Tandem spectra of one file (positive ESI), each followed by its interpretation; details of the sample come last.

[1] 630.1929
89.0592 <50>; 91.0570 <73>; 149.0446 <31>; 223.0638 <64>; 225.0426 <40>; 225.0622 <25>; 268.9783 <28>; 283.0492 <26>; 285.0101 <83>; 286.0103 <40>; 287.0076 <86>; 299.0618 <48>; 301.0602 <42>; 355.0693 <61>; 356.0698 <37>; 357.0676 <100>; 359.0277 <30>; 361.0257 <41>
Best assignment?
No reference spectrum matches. No formula scored well. By mass alone: 89.0592 C4H9O2+. tR 16.1 min.

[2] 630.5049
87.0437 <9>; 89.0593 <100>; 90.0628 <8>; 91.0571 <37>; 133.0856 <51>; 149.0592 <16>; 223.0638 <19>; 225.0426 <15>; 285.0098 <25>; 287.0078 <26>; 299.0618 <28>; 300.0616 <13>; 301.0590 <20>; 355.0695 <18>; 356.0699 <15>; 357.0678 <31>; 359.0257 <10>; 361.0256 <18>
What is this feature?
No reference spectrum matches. No formula scored well. By mass alone: 133.0856 C6H13O3+, 89.0593 C4H9O2+, 87.0437 C4H7O2+. tR 16.1 min.

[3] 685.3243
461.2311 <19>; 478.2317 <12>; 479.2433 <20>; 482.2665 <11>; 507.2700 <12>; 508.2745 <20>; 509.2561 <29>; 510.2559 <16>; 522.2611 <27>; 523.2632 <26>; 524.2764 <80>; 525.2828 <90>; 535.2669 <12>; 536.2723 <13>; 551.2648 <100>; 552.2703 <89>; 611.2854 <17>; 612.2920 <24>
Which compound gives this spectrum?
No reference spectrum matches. Candidate ion formulas, none certain: C39H49N4O3S2+ 0.31. tR 16.2 min.

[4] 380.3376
87.0438 <3>; 89.0593 <100>; 107.0699 <4>; 133.0856 <31>; 151.0961 <7> [C6H15O4+]; 177.1115 <2>; 179.8177 <2>; 195.1223 <10> [C8H19O5+]
What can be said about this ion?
Likely 3,6,9,12-Tetraoxatetracosan-1-ol, CCCCCCCCCCCCOCCOCCOCCOCCO or a close isomer (C20H42O5, [M+NH4]+). Confidence 0.82. tR 16.2 min.
Ranked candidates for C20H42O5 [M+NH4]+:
3,6,9,12-Tetraoxatetracosan-1-ol, CCCCCCCCCCCCOCCOCCOCCOCCO 34%
2-[2-[2-(2-dodecan-2-yloxyethoxy)ethoxy]ethoxy]ethanol, CCCCCCCCCCC(C)OCCOCCOCCOCCO 9%
2-[2-[2-(2-dodecan-3-yloxyethoxy)ethoxy]ethoxy]ethanol, CCCCCCCCCC(CC)OCCOCCOCCOCCO 6%
other 51%

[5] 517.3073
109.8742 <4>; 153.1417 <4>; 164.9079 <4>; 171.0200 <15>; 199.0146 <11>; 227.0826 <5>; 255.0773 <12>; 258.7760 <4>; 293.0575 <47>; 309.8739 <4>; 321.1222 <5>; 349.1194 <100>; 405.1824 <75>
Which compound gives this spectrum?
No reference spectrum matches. Candidate ion formulas, none certain: C30H46O5P+ 0.26. tR 16.2 min.

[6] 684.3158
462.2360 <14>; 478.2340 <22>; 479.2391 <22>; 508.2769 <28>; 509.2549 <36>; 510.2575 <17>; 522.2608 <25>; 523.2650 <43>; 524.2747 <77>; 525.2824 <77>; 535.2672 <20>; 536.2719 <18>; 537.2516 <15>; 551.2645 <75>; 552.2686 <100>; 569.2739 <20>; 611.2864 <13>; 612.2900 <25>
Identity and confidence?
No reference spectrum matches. Candidate ion formulas, none certain: C32H50N3O11S+ 0.10. Neutral losses: C6H10O5 to 522.2608. tR 16.2 min.

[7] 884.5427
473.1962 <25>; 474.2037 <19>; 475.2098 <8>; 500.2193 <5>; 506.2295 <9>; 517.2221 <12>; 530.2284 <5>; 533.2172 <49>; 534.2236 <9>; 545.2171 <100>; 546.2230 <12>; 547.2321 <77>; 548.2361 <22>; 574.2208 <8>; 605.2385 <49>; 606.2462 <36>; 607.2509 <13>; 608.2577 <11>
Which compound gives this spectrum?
Tentative composition C55H71N4O6+. What was isolated is the M+1 isotope of that ion. Confidence 0.58. tR 16.6 min.

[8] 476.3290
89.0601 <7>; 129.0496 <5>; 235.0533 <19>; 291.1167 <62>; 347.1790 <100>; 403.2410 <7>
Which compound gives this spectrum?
Tentative composition C28H47NO3P+. Another ion of the same compound would help confirm this. tR 16.6 min.

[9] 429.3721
69.0698 <4>; 71.0854 <8> [C5H11+]; 81.0698 <5> [C6H9+]; 85.1011 <3>; 95.0854 <6> [C7H11+]; 109.1011 <3>; 137.0960 <3>; 149.0961 <12> [C10H13O+]; 163.1119 <17> [C11H15O+]; 165.0911 <100> [C10H13O2+]; 173.1327 <3>; 175.1120 <6> [C12H15O+]; 177.0913 <15> [C11H13O2+]; 187.1119 <3>; 191.1067 <15> [C12H15O2+]; 201.1274 <3>; 205.1226 <13> [C13H17O2+]; 219.1385 <6>
What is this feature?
Ion C29H49O2+, likely [M+H]+ of C29H48O2; structure open. Class: Prenol lipids. Confidence 0.71. tR 16.6 min.
Ranked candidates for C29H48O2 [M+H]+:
C=C(C)CCCC(C)CCCC(C)CCCC1(C)CCc2c(C)c(O)c(C)c(C)c2O1 30%
C=C(C)C(CCC(C)CCCC(C)C)CCC1(C)CCc2c(C)c(O)c(C)c(C)c2O1 3%
other 67%

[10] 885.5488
473.1962 <9>; 474.2029 <12>; 475.2110 <7>; 506.2298 <4>; 517.2230 <4>; 519.2369 <6> [C32H31N4O3+]; 533.2192 <11> [C34H31NO5+•]; 534.2225 <12> [C32H30N4O4+•]; 545.2184 <18>; 546.2220 <32> [C33H30N4O4+•]; 547.2343 <100>; 548.2377 <19>; 574.2164 <4>; 579.2606 <19>; 605.2406 <9>; 606.2457 <40> [C35H34N4O6+•]; 607.2544 <54> [C35H35N4O6+]; 857.5596 <4>
Which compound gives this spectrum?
Tentative composition C55H73N4O6+. Confidence 0.51. tR 16.7 min.
Ranked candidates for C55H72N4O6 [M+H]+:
Pheophytin-b, C=Cc1c(C)c2cc3nc(c4c5[nH]c(cc6nc(cc1[nH]2)C(C=O)=C6CC)c(C)c5C(=O)C4C(=O)OC)C(CCC(=O)OCC=C(C)CCCC(C)CCCC(C)CCCC(C)C)C3C 16%
C=CC1=C(C)C2=NC1=CC1=NC(=CC3=NC4=C(C5=NC(=C2)C(C)C5CCC(=O)OCC=C(C)CCCC(C)CCCC(C)CCCC(C)C)C(O)(C(=O)OC)C(=O)C4=C3C)C(CC)=C1C 11%
other 73%

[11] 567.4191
81.0695 <56> [C6H9+]; 93.0695 <59> [C7H9+]; 95.0853 <36> [C7H11+]; 105.0695 <95> [C8H9+]; 107.0852 <59> [C8H11+]; 109.1009 <49> [C8H13+]; 119.0852 <100> [C9H11+]; 121.1009 <85> [C9H13+]; 131.0853 <28> [C10H11+]; 133.1009 <79> [C10H13+]; 135.1167 <29> [C10H15+]; 145.1009 <92> [C11H13+]; 147.1165 <65> [C11H15+]; 157.1008 <58> [C12H13+]; 159.1166 <43> [C12H15+]; 169.1012 <28> [C13H13+]; 171.1168 <32> [C13H15+]; 197.1323 <31> [C15H17+]
What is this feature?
Ion C40H55O2+, likely [M+H]+ of C40H54O2; structure open. Class: Prenol lipids. Confidence 0.85. tR 16.8 min.

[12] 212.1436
56.9744 <3>; 70.0658 <3> [C4H8N+]; 79.9404 <3>; 106.0648 <4> [C7H8N+]; 110.0597 <11>; 119.0860 <4> [C9H11+ (C6H7N lost)]; 120.0802 <3> [C8H10N+ (C7H8 lost)]; 124.0752 <4>; 196.1117 <11> [C14H14N+ (CH4 lost)]; 197.1196 <8> [C14H15N+•]; 212.1434 <100> [C15H18N+ precursor]
Best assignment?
Tentative composition C15H18N+. Confidence 0.78. tR 16.9 min.

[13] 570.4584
87.0443 <4> [C4H7O2+]; 89.0599 <100> [C4H9O2+]; 90.0633 <17>; 133.0864 <43> [C6H13O3+]; 134.0899 <14>; 139.9852 <1>; 177.1133 <5>; 178.1164 <2>; 226.9626 <1>; 233.2630 <1>
What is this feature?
Tentative composition C29H64NO9+. This spectrum alone may not be enough to confirm it. Confidence 0.61. tR 16.9 min.

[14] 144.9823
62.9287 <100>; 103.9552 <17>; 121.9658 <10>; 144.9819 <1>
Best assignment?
Reads as inorganic or metal-containing ion. Confidence 0.80. tR 17.1 min.

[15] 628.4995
87.0443 <6> [C4H7O2+]; 89.0599 <100> [C4H9O2+]; 118.9907 <1>; 131.0701 <1>; 133.0864 <50> [C6H13O3+]; 165.0918 <11>; 166.0946 <3>; 177.1133 <6>; 179.9753 <1>; 205.1229 <2>; 232.9535 <1>; 283.1783 <1>; 404.1283 <1>
Identity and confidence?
Tentative composition C32H70NO10+. This spectrum alone may not be enough to confirm it. Confidence 0.67. tR 17.4 min.
Ranked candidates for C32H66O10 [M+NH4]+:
CCCCCCCCOCC(C)OCC(C)OCC(C)OCC(C)OCC(C)OCC(C)OCCOCCOCCO (in silico) 13%
other 87%

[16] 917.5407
439.4354 <7> [C26H55N4O+]; 507.2430 <10>; 517.2232 <94>; 518.2253 <48> [C29H32N3O6+]; 524.2411 <10> [C33H34NO5+]; 535.2325 <37>; 536.2363 <9>; 551.2288 <49>; 552.2364 <100> [C34H34NO6+]; 561.2127 <29> [C33H29N4O5+]; 579.2240 <54>; 580.2280 <15>; 593.2380 <17> [C34H33N4O6+]; 595.2514 <15> [C34H35N4O6+]; 611.2473 <9> [C34H35N4O7+]; 620.2230 <12> [C35H32N4O7+•]; 621.2332 <29> [C35H33N4O7+]; 639.2437 <10> [C35H35N4O8+]
Best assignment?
Ion C55H73N4O8+, likely [M+H]+ of C55H72N4O8; structure open. Class: Tetrapyrroles and derivatives. Confidence 0.72. tR 17.8 min.
Ranked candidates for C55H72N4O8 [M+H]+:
C=CC1=C(C)C2=NC1=CC1=NC(=C(CC)C1=CO)C=C1N=C3C(=C1C)C(=O)OC(O)(C(=O)OC)C3=C1NC(=C2)C(C)C1CCC(=O)OCC=C(C)CCCC(C)CCCC(C)CCCC(C)C 45%
other 55%

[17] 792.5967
91.0538 <13> [C7H7+]; 93.0695 <26> [C7H9+]; 95.0851 <52> [C7H11+]; 105.0694 <14> [C8H9+]; 107.0850 <28> [C8H11+]; 109.1007 <33> [C8H13+]; 119.0851 <19> [C9H11+]; 121.1007 <32> [C9H13+]; 123.1164 <15> [C9H15+]; 133.1008 <24> [C10H13+]; 135.1163 <27> [C10H15+]; 147.1165 <19> [C11H15+]; 149.1320 <22> [C11H17+]; 161.1320 <19> [C12H17+]; 163.1479 <13> [C12H19+]; 261.2210 <26> [C18H29O+]; 335.2578 <82> [C21H35O3+]; 337.2733 <100> [C21H37O3+]
Best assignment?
Probably HexCer 38:2;O3, C44H83NO9, as [M+Na]+. Another ion of the same compound would help confirm this. Confidence 0.81. tR 17.9 min.

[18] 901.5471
499.2132 <12>; 516.2136 <5>; 517.2230 <23> [C32H29N4O3+]; 518.2250 <11>; 529.2232 <17>; 535.2321 <5> [C32H31N4O4+]; 545.2182 <100>; 555.2021 <8>; 561.2137 <10>; 562.2174 <18> [C33H30N4O5+•]; 563.2285 <8>; 573.2134 <30>; 593.2374 <4> [C34H33N4O6+]; 594.2431 <9>; 605.2396 <30> [C35H33N4O6+]; 621.2344 <6> [C35H33N4O7+]; 622.2375 <12>; 623.2485 <4> [C35H35N4O7+]
Which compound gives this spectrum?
Ion C55H73N4O7+, likely [M+H]+ of C55H72N4O7; structure open. Class: Tetrapyrroles and derivatives. Confidence 0.83. tR 18.2 min.
Ranked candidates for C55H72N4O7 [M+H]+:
C=Cc1c(C)c2cc3nc(c4c5[nH]c(cc6nc(cc1[nH]2)C(C=O)=C6CC)c(C)c5C(=O)C4(O)C(=O)OC)C(CCC(=O)OCC=C(C)CCCC(C)CCCC(C)CCCC(C)C)C3C 30%
other 70%

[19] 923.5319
99.8543 <1>; 102.9468 <1>; 107.9514 <1>; 164.8441 <2>; 525.2241 <4>; 551.1060 <4>; 551.2042 <100>; 567.2047 <2>; 569.2139 <13> [C33H30N4NaO4+]; 585.2075 <5> [C33H30N4NaO5+]; 586.2198 <3>; 595.1937 <24> [C34H28N4NaO5+]; 601.2416 <10>; 627.2162 <8>; 645.2312 <26>
What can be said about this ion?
Tentative composition C55H72N4NaO7+. Confidence 0.62. tR 18.2 min.

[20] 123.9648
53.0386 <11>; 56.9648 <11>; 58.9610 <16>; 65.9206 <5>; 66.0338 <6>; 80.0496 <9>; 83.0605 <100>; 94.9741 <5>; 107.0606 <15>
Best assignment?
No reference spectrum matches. No formula scored well. tR 18.5 min.

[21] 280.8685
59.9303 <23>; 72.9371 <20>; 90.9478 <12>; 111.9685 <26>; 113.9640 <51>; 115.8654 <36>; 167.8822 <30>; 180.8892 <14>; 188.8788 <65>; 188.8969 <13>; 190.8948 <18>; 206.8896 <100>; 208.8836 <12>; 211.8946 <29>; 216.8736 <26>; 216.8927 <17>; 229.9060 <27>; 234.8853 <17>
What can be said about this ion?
Reads as inorganic or metal-containing ion. Confidence 0.80. tR 18.6 min.

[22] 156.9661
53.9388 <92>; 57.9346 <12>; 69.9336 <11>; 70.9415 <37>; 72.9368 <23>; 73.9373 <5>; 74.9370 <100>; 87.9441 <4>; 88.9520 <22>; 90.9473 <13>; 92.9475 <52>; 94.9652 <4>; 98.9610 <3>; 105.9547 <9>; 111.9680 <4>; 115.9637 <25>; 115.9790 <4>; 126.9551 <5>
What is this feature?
Reads as inorganic or metal-containing ion. Confidence 0.80. tR 18.7 min.

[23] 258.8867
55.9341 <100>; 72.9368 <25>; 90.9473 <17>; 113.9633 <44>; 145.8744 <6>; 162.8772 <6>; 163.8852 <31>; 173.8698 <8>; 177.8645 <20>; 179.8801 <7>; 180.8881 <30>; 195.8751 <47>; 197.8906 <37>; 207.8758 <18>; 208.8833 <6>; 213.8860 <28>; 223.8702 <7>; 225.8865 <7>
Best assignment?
Reads as iron adduct ion (FeC5HNO6S+). Confidence 0.90. tR 18.7 min.

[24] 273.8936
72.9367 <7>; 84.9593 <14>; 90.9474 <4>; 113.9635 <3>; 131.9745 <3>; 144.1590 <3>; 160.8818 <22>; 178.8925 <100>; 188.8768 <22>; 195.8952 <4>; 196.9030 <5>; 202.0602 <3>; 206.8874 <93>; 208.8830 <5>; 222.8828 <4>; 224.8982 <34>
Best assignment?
Reads as inorganic or metal-containing ion. Confidence 0.80. tR 18.7 min.

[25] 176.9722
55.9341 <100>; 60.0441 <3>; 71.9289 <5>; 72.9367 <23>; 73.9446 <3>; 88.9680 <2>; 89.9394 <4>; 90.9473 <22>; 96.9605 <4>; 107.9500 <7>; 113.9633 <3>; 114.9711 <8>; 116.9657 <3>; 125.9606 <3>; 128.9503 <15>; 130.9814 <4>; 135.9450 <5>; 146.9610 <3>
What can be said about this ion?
Reads as inorganic or metal-containing ion. Confidence 0.80. tR 18.8 min.

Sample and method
Source: Piper nigrum
Preparation in this study: Plant extracts analysed by untargeted LC-MS/MS on an Orbitrap ID-X; injection volume 1 uL for samples, 10 uL for blanks.
Method: Orbitrap ID-X, LC-MS/MS
Title: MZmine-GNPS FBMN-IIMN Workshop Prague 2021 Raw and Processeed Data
